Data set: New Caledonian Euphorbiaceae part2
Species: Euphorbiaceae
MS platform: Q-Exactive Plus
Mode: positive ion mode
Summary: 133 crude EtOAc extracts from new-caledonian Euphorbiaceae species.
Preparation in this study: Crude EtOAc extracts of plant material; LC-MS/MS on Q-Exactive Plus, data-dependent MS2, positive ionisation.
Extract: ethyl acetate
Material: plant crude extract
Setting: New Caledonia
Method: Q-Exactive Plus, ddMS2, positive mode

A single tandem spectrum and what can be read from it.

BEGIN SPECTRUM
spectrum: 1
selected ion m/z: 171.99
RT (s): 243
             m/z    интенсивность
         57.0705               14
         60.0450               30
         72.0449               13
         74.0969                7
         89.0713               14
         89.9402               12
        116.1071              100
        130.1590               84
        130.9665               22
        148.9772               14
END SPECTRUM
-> Reads as inorganic or metal-containing ion. This scan alone may not settle the call. (p = 0.78)
